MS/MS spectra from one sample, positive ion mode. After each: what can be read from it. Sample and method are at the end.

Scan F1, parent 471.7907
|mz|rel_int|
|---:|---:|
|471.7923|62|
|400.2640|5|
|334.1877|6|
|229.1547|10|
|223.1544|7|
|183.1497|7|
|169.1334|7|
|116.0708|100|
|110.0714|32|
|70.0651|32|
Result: Low-mass fragments fit 116.0708 C5H10NO2+, 70.0651 C4H8N+. Often a marker: 70.0651 (proline immonium); isomers are possible. Retention 5.9 min.

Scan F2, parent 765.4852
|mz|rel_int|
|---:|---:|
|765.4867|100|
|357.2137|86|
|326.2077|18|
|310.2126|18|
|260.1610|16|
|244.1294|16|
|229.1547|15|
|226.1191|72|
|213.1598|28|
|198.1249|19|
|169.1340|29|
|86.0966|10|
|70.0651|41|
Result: Tentative composition C37H65N8O9+. Retention 6.0 min.
Peaks: 70.0651 = C4H8N+; 86.0966 = C5H12N+; 169.1340 = C9H17N2O+; 213.1598 = C11H21N2O2+; 226.1191 = C10H16N3O3+; 229.1547 = C11H21N2O3+; 765.4867 = C37H65N8O9+ (precursor)

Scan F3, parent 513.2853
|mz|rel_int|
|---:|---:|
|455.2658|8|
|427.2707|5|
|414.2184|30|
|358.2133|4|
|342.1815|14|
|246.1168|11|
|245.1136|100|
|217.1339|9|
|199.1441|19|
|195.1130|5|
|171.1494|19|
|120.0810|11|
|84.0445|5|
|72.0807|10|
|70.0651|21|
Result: Tentative composition C26H37N6O5+. The call may need more than this one scan. Retention 6.0 min.
Ranked candidates for C26H36N6O5 [M+H]+: Angiotensin I/II (5-8), CCC(C)C(N)C(=O)NC(Cc1cnc[nH]1)C(=O)N1CCCC1C(=O)NC(Cc1ccccc1)C(=O)O (0.29); CC(C)CC(N)C(=O)NC(Cc1cnc[nH]1)C(=O)N1CCCC1C(=O)NC(Cc1ccccc1)C(=O)O (in silico) (0.03); none of these (0.68)
Peaks: 70.0651 = C4H8N+; 72.0807 = C4H10N+; 84.0445 = C4H6NO+; 120.0810 = C8H10N+; 171.1494 = C9H19N2O+; 195.1130 = C10H15N2O2+; 199.1441 = C10H19N2O2+; 217.1339 = C13H17N2O+; 427.2707 = C24H35N4O3+ (loss of C2H2N2O2); 455.2658 = C25H35N4O4+ (loss of CH2N2O)

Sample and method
Organism: Burkholderia cenocepacia
Instrument: impact II
Preparation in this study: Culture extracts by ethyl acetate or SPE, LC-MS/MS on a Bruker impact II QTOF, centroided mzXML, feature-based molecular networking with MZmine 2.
Run details: extract: solid-phase extraction; medium: LB; treatment: untreated control; strain: J21315; time: 48 h
Study: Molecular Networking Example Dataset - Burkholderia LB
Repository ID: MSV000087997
